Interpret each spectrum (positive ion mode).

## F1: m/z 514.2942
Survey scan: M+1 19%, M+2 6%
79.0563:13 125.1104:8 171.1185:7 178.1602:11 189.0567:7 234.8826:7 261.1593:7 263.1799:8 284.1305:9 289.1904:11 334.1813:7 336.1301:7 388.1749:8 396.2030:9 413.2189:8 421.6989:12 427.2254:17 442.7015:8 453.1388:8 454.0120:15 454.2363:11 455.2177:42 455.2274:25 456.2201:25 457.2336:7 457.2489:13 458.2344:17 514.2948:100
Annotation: Neutral losses: C4H8 to 458.2344, C3H9N to 455.2177. No formula scored well. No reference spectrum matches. It comes off at 1223 s. Energy setting: 15.

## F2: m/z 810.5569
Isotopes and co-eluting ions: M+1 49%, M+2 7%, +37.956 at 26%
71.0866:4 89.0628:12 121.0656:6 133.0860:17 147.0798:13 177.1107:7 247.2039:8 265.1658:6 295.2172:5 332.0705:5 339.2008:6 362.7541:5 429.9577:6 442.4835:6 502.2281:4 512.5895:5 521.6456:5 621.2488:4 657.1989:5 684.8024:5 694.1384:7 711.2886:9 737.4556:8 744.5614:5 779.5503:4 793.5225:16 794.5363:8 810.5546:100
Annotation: Neutral losses: NH3 to 793.5225. Small ions: 71.0866 C5H11+. No formula scored well. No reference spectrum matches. It comes off at 1224 s. Energy setting: 15.

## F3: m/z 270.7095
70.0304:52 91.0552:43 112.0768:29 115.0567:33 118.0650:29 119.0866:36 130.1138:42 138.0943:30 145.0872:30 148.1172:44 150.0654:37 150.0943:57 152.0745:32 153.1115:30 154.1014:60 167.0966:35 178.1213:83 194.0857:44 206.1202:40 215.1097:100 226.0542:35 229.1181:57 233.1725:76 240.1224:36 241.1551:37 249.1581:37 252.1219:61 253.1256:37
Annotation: No formula scored well. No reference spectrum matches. The spectrum may be mixed. It comes off at 1224 s. Energy setting: 15.

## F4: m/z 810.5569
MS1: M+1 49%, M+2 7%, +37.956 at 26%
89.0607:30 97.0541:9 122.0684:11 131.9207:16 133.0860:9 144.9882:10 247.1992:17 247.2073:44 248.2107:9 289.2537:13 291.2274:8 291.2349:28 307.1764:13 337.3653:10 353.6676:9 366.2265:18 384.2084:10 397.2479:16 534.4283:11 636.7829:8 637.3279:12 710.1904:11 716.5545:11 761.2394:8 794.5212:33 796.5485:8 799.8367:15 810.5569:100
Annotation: Small ions: 89.0607 C4H9O2+. No formula scored well. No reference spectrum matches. It comes off at 1224 s. Energy setting: 15.

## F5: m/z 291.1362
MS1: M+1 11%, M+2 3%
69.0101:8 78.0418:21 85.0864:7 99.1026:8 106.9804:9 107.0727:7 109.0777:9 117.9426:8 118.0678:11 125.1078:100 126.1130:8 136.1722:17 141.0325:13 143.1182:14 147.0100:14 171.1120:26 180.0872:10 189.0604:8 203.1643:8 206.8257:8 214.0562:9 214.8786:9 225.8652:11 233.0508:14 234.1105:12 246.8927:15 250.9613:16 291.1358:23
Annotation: Small ions: 125.1078 C7H13N2+. Tentative formulas, best first: C12H23N2O4S+ (score 0.10, explains 56%). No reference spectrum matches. It comes off at 1226 s. Energy setting: 15.

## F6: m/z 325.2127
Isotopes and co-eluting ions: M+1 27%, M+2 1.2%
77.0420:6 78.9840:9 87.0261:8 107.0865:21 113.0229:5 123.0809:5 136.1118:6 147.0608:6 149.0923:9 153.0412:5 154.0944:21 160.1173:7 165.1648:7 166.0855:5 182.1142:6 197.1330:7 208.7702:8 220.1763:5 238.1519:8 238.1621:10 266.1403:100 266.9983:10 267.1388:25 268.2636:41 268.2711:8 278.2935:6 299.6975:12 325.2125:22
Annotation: Neutral losses: C3H9N to 266.1403. Small ions: 165.1648 C12H21+, 107.0865 C8H11+. No formula scored well. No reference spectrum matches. It comes off at 1227 s. Energy setting: 15.

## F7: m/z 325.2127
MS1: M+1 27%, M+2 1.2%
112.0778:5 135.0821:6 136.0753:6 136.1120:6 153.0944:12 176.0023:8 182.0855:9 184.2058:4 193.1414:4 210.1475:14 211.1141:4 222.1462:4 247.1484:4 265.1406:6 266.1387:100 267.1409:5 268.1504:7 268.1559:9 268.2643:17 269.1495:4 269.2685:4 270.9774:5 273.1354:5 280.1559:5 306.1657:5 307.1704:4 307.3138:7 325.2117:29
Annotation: Neutral losses: C3H9N to 266.1387. Small ions: 136.1120 C9H14N+. Tentative formulas, best first: C17H29N2O4+ (score 0.14, explains 51%). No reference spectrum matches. It comes off at 1229 s. Energy setting: 15.

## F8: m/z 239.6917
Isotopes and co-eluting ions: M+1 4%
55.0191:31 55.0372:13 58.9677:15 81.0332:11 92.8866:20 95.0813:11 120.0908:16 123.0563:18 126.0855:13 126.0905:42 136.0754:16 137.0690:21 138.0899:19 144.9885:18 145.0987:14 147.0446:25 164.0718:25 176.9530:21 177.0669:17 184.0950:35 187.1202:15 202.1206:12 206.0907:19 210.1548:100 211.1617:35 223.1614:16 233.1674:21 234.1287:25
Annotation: No formula scored well. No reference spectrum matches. It comes off at 1230 s. Energy setting: 15.

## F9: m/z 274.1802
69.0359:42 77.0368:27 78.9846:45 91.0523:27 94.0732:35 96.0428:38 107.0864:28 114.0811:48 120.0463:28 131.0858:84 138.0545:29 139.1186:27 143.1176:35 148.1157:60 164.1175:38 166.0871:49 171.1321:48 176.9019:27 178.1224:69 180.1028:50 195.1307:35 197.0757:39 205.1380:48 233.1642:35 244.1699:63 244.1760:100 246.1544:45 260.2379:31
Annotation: Neutral losses: CH2O to 244.1699. Small ions: 107.0864 C8H11+. No formula scored well. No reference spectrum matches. The spectrum may be mixed. It comes off at 1230 s. Energy setting: 15.

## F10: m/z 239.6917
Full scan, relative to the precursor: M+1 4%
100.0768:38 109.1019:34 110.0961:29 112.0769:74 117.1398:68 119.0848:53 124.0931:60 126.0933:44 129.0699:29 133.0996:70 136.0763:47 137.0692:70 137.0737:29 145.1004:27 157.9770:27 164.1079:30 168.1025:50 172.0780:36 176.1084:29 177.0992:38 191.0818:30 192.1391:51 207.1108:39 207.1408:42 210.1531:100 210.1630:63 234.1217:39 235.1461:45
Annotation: No formula scored well. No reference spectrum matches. It comes off at 1231 s. Energy setting: 15.

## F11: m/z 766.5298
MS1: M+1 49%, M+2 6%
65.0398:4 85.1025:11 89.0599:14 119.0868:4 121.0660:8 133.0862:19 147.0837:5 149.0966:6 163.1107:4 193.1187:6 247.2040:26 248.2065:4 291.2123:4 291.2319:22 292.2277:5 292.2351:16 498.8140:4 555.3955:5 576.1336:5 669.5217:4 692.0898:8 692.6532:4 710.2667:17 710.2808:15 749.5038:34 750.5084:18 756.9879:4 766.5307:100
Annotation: Tentatively CCCCCCCCCc1ccc(OCCOCCOCCOCCOCCOCCOCCOCCOCCOCCOCCOCCO)cc1 (C39H72O13, [M+NH4]+). It comes off at 1231 s. Energy setting: 15.
Possible structures for C39H72O13 [M+NH4]+ (probability): CCCCCCCCCc1ccc(OCCOCCOCCOCCOCCOCCOCCOCCOCCOCCOCCOCCO)cc1, p=0.69; not listed, p=0.31
Assigned peaks: m/z 766.5307 C39H76NO13+ precursor; m/z 749.5038 C39H73O13+ loss of NH3; m/z 292.2277 C18H30NO2+; m/z 291.2319 C19H31O2+; m/z 247.2040 C17H27O+; m/z 163.1107 C11H15O+; m/z 149.0966 C10H13O+; m/z 133.0862 C6H13O3+; m/z 121.0660 C8H9O+; m/z 119.0868 C9H11+; m/z 89.0599 C4H9O2+; m/z 85.1025 C6H13+; m/z 65.0398 C5H5+

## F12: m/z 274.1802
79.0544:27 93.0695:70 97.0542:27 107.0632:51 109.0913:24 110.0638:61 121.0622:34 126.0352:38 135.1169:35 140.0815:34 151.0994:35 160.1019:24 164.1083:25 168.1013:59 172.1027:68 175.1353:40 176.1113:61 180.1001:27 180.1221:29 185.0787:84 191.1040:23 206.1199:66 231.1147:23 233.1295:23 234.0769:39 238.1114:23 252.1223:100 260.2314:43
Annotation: Small ions: 135.1169 C10H15+. No formula scored well. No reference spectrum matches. The spectrum may be mixed. It comes off at 1231 s. Energy setting: 15.

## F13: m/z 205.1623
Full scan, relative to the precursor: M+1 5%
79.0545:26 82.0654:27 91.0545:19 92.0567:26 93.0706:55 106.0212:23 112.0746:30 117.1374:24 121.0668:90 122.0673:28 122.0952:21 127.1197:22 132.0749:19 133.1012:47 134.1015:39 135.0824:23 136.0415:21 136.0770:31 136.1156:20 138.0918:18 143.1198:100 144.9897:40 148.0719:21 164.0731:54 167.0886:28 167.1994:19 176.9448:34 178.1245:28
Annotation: Small ions: 117.1374 C6H17N2+. No formula scored well. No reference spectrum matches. It comes off at 1232 s. Energy setting: 15.

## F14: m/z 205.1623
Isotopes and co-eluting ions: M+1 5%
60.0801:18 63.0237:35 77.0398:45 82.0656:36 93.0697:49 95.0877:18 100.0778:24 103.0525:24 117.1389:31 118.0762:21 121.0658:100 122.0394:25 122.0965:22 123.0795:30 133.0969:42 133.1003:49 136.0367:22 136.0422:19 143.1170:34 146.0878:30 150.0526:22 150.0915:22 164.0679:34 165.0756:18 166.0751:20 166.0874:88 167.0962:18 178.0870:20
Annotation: Neutral losses: C3H9N to 146.0878. No formula scored well. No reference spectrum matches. It comes off at 1233 s. Energy setting: 15.

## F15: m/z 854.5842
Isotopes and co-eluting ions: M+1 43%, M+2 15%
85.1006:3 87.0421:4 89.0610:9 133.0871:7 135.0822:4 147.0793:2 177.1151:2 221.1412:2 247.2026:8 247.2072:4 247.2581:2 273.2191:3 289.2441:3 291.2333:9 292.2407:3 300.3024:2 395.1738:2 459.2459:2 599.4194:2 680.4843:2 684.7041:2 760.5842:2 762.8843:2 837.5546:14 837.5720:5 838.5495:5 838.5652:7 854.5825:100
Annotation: Ion formula probably C43H84NO15+. It comes off at 1233 s. Energy setting: 15.
Assigned peaks: m/z 854.5825 C43H84NO15+ precursor; m/z 838.5495 C42H80NO15+ loss of CH4; m/z 837.5546 C43H81O15+ loss of NH3; m/z 680.4843 C35H70NO11+; m/z 291.2333 C19H31O2+; m/z 273.2191 C19H29O+; m/z 247.2072 C17H27O+; m/z 247.2026 C17H27O+; m/z 147.0793 C10H11O+; m/z 133.0871 C6H13O3+; m/z 89.0610 C4H9O2+; m/z 87.0421 C4H7O2+; m/z 85.1006 C6H13+

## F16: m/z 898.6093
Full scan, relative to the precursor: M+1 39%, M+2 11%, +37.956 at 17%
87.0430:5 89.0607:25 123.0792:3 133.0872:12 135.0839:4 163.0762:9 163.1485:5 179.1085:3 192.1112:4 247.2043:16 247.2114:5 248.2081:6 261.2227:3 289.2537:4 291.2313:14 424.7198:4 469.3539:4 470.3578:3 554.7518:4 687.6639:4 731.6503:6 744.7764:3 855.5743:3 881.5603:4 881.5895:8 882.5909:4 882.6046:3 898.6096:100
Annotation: Small ions: 163.1485 C12H19+, 89.0607 C4H9O2+, 87.0430 C4H7O2+. No formula scored well. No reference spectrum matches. It comes off at 1233 s. Energy setting: 15.

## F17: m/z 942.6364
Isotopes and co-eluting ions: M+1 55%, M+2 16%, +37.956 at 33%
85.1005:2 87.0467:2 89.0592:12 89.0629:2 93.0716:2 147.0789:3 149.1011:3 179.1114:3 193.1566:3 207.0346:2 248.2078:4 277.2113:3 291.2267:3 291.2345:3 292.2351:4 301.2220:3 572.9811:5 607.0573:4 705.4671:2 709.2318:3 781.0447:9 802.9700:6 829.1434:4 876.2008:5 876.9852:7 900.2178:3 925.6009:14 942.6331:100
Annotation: Neutral losses: NH3 to 925.6009. Small ions: 89.0592 C4H9O2+, 85.1005 C6H13+. No formula scored well. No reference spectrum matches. It comes off at 1233 s. Energy setting: 15.

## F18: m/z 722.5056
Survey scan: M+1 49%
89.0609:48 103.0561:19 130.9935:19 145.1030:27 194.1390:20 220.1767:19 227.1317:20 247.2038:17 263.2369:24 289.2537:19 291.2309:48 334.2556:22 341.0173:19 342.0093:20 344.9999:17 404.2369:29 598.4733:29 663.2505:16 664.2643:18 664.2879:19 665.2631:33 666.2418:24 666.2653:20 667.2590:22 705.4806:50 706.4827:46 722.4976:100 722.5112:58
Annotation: Neutral losses: NH3 to 705.4806. Small ions: 89.0609 C4H9O2+. No formula scored well. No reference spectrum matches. It comes off at 1233 s. Energy setting: 15.

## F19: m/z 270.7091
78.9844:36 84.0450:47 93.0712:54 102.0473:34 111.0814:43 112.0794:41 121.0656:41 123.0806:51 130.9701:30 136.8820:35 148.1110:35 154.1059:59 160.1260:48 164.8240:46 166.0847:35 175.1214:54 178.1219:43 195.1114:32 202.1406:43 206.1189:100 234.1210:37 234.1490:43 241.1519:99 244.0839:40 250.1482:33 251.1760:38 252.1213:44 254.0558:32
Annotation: No formula scored well. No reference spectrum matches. The spectrum may be mixed. It comes off at 1234 s. Energy setting: 15.

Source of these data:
MS platform: Waters SYNAPT G2-S
